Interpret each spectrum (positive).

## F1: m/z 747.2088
85.028:1 95.049:3 110.060:5[C6H8NO+] 122.060:3 123.044:4 138.055:4[C7H8NO2+] 151.026:1 166.050:91[C8H8NO3+] 167.053:9 194.045:100[C9H8NO4+] 195.048:11 212.055:32[C9H10NO5+] 213.059:4
Best ion formula, uncertain: C30H39N2O20+. Class: Organooxygen compounds. tR 119 s.
Possible structures for C15H19NO10 [2M+H]+ (probability): DIMBOA + O-Hex, COc1ccc2c(c1)OC(OC1OC(CO)C(O)C(O)C1O)C(=O)N2O 30% | other 70%

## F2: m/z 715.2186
85.029:13[C4H5O2+] 95.050:3 97.029:5[C5H5O2+] 110.060:4[C6H8NO+] 124.041:17 127.041:11 136.040:6 145.051:10 150.057:5 154.050:33[C7H8NO3+] 164.034:20[C8H6NO3+] 166.050:85[C8H8NO3+] 178.050:96[C9H8NO3+] 179.055:6 180.031:6 182.047:4 194.045:100[C9H8NO4+] 195.050:3 196.061:31[C9H10NO4+] 212.056:32[C9H10NO5+] 306.064:4 343.136:4
C30H39N2O18+; most likely C15H19NO9 as [2M+H]+. No structure assigned. This ion alone may not settle the call. tR 119 s.

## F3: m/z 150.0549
95.037:3[C5H5NO+•] 95.049:10[C6H7O+ (C2HNO lost)] 96.052:1 106.029:1[C6H4NO+ (C2H4O lost)] 107.037:4[C6H5NO+•] 119.037:1 122.019:1 122.060:3[C7H8NO+ (CO lost)] 123.044:2[C7H7O2+ (HCN lost)] 128.019:1 131.054:1 134.023:3[C7H4NO2+ (CH4 lost)] 135.032:6[C7H5NO2+•] 140.059:3 141.055:4 150.055:100[C8H8NO2+ precursor]
C8H8NO2+; most likely C8H7NO2 as [M+H]+. No structure assigned. tR 118 s.

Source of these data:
Species: Zea mays
Mass spectrometer: Q-Exactive
Preparation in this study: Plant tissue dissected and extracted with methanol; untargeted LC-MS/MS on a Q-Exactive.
Extract: methanol
Treatment: untreated control
Material: corn plant tissue
Project: Corn-Bacillus Interaction V
Repository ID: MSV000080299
